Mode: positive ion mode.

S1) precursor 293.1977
96.0810=62 | 96.8933=60 | 101.0603=999 "C5H9O2+ (C9H20O4 lost)" | 118.9671=63 | 128.9544=405 | 148.9864=64 | 222.9159=60 | 232.1466=135 | 255.0074=60 | 268.9851=61
Best ion formula, uncertain: C14H29O6+. It comes off at 185 s.

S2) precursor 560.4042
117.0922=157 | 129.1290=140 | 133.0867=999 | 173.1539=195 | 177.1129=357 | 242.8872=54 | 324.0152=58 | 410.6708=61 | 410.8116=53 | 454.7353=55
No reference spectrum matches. No confident formula. By mass alone: 133.0867 C6H13O3+, 117.0922 C6H13O2+. Often a marker: 133.0867 (polyethylene glycol unit); isomers are possible. It comes off at 206 s.

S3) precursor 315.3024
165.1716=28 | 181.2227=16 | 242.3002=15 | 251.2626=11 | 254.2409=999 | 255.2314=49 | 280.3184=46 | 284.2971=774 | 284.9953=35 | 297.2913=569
Best ion formula, uncertain: C18H39N2O2+. It comes off at 209 s.

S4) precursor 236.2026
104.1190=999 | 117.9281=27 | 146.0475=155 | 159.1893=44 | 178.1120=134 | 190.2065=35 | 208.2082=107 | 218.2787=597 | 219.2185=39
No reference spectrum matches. No confident formula. Mass differences fit CO to 208.2082. It comes off at 223 s.

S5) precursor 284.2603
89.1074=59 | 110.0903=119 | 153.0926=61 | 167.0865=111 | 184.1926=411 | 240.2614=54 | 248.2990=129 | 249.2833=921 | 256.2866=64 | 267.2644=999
Best ion formula, uncertain: C17H34NO2+. A better scan would help confirm this. Some main peaks are unassigned, so the spectrum may be mixed. It comes off at 239 s.

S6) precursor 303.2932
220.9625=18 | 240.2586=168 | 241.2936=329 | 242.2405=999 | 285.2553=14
Best ion formula, uncertain: C17H37N2O2+. The selected precursor is its M+2 isotope peak. It comes off at 316 s.

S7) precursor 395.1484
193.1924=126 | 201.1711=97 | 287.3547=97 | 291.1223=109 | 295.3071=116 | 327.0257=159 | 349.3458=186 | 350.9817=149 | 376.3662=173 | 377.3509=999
Best ion formula, uncertain: C21H24NaO6+. Another ion of the same compound would help confirm this. Some main peaks are unassigned, so the spectrum may be mixed. It comes off at 319 s.

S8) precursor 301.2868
104.0710=17 | 240.1899=12 | 240.1956=15 | 240.2337=999 "C15H30NO+ (C2H7NO lost)"
Tentatively lauramidopropyl dimethylamine oxide, CCCCCCCCCCCC(=O)NCCC[N+](C)(C)[O-] or a related isomer (C17H36N2O2, [M+H]+). It comes off at 371 s.
Candidates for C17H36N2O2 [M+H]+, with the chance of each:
  lauramidopropyl dimethylamine oxide, CCCCCCCCCCCC(=O)NCCC[N+](C)(C)[O-] 55%
  N-[2-(2-hydroxyethylamino)ethyl]tridecanamide, CCCCCCCCCCCCC(=O)NCCNCCO 5%
  not listed 40%

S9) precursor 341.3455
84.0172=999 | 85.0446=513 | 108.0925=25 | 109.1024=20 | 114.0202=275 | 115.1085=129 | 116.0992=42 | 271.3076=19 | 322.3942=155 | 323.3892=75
Best ion formula, uncertain: C21H43N2O+. The selected precursor is its M+2 isotope peak. It comes off at 417 s.

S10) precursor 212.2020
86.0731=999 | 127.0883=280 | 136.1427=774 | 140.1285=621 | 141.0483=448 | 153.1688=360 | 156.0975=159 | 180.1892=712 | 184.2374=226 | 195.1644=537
Composition C13H26NO+; not identified further. Some main peaks are unassigned, so the spectrum may be mixed. It comes off at 531 s.

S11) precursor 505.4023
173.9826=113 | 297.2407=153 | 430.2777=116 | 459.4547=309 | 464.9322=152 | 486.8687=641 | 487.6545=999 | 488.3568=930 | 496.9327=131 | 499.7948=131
Best ion formula, uncertain: C30H53N2O4+. A better scan would help confirm this. Some main peaks are unassigned, so the spectrum may be mixed. It comes off at 991 s.

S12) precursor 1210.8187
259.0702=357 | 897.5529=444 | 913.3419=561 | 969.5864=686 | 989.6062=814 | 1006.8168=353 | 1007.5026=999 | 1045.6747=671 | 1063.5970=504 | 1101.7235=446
Best ion formula, uncertain: C61H109N11NaO12+. It comes off at 1027 s.
Candidates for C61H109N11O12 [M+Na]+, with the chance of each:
  Cyclosporin B, CC=CCC(C)C(O)C1C(=O)NC(C)C(=O)N(C)CC(=O)N(C)C(CC(C)C)C(=O)NC(C(C)C)C(=O)N(C)C(CC(C)C)C(=O)NC(C)C(=O)NC(C)C(=O)N(C)C(CC(C)C)C(=O)N(C)C(CC(C)C)C(=O)N(C)C(C(C)C)C(=O)N1C 6%
  Cyclosporin E, CC=CCC(C)C(O)C1C(=O)NC(CC)C(=O)N(C)CC(=O)N(C)C(CC(C)C)C(=O)NC(C(C)C)C(=O)N(C)C(CC(C)C)C(=O)NC(C)C(=O)NC(C)C(=O)N(C)C(CC(C)C)C(=O)N(C)C(CC(C)C)C(=O)NC(C(C)C)C(=O)N1C 4%
  not listed 90%

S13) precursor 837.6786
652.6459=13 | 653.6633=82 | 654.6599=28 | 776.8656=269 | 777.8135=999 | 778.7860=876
Best ion formula, uncertain: C47H93N2NaO6P+. The selected precursor is its M+2 isotope peak. It comes off at 1406 s.

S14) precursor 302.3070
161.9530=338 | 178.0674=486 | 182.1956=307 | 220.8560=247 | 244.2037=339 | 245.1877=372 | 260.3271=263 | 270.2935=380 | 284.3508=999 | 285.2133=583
Composition C18H40NO2+; not identified further. Some main peaks are unassigned, so the spectrum may be mixed. It comes off at 1592 s.

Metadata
Organism or sample type: Homo sapiens
MS platform: LTQ Orbitrap Velos
Preparation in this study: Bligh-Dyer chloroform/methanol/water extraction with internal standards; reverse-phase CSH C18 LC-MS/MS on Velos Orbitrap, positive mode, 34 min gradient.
Strain: HEK293T
Time: 48 h
Treatment: viral protein NSP1 plasmid
Material: cells
Project: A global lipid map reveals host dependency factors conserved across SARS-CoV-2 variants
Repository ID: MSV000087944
